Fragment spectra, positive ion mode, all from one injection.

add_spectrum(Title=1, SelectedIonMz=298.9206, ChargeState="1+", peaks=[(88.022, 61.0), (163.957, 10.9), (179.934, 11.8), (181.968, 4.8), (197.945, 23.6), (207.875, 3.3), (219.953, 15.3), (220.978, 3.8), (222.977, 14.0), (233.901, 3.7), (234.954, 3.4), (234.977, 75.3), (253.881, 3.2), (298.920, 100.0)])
Reads as inorganic or metal-containing ion. Estimated probability 0.80. Retention time: 5.6 min.

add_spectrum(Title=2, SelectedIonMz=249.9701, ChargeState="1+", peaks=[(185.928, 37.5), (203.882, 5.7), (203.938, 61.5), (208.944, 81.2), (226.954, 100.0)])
Reads as inorganic or metal-containing ion. Estimated probability 0.80. Retention time: 5.5 min.

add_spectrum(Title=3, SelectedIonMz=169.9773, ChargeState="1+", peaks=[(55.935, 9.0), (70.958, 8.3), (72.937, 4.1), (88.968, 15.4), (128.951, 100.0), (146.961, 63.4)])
Reads as inorganic or metal-containing ion. Estimated probability 0.80. Retention time: 5.5 min.

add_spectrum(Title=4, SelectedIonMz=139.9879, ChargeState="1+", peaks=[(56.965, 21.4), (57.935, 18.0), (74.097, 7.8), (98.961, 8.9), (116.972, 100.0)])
Reads as inorganic or metal-containing ion. Estimated probability 0.80. Retention time: 5.6 min.

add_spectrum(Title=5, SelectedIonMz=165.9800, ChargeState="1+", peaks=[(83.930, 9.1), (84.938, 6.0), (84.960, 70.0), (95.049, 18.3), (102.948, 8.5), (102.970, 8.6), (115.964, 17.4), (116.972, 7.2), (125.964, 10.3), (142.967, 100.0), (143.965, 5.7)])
Reads as inorganic or metal-containing ion. Estimated probability 0.80. Retention time: 5.5 min.

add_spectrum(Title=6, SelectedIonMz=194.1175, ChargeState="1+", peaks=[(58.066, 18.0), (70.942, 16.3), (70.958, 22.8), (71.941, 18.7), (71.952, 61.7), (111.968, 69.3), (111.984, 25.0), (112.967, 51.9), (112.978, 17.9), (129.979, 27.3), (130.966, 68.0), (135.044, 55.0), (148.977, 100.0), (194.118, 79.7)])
Ion formula C11H16NO2+; adduct and structure open. Some main peaks are unassigned, so the spectrum may be mixed. Retention time: 5.6 min.

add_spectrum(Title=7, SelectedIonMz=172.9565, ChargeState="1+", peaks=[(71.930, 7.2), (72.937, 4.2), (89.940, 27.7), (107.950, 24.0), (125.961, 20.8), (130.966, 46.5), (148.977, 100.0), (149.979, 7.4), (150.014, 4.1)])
Reads as inorganic or metal-containing ion. Estimated probability 0.80. Retention time: 5.6 min.

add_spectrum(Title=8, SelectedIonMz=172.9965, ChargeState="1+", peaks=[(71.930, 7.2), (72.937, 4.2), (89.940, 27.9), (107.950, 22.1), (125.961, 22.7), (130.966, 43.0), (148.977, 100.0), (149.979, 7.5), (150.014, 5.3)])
Reads as inorganic or metal-containing ion. Estimated probability 0.80. Retention time: 5.7 min.

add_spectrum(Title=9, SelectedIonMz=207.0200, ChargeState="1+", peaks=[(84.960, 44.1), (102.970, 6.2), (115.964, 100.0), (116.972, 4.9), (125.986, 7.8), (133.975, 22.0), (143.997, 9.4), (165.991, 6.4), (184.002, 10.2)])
Reads as inorganic or metal-containing ion. Estimated probability 0.80. Retention time: 5.7 min.

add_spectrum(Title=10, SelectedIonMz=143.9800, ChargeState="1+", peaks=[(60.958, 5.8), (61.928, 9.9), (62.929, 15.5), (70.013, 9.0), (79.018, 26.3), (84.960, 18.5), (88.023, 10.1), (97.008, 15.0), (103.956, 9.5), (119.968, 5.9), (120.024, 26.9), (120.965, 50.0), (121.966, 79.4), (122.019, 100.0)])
Reads as inorganic or metal-containing ion. Estimated probability 0.80. Retention time: 5.7 min.

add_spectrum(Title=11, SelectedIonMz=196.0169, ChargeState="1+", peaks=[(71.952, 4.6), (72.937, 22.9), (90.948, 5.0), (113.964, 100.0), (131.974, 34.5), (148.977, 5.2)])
Reads as inorganic or metal-containing ion. Estimated probability 0.80. Retention time: 5.7 min.

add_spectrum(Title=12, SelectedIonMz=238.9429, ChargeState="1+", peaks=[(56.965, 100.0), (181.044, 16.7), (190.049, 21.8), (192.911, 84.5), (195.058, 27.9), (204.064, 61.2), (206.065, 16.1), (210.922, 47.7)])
Reads as inorganic or metal-containing ion. Estimated probability 0.80. Retention time: 5.6 min.

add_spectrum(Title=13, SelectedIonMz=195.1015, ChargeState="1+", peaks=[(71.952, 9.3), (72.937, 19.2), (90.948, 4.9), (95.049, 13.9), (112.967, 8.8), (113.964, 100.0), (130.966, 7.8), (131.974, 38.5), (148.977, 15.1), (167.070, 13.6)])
Ion C11H15O3+, likely [M+H]+ of C11H14O3; structure open. Some main peaks are unassigned, so the spectrum may be mixed. Retention time: 5.5 min.

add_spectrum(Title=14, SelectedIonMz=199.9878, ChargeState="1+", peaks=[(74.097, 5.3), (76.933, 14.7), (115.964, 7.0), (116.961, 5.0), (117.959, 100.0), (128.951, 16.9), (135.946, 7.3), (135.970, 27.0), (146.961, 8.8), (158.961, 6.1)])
Reads as inorganic or metal-containing ion. Estimated probability 0.80. Retention time: 5.7 min.

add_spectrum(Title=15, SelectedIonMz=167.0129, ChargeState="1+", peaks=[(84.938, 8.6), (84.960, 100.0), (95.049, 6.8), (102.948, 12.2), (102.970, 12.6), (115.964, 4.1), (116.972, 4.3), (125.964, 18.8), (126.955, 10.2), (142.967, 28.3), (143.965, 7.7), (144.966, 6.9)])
Reads as inorganic or metal-containing ion. Estimated probability 0.80. Retention time: 5.7 min.

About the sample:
Mass spectrometer: Q Exactive
Method: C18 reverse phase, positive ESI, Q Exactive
Run type: standard
Dataset: ABX 3D Mouse Plates 17-21
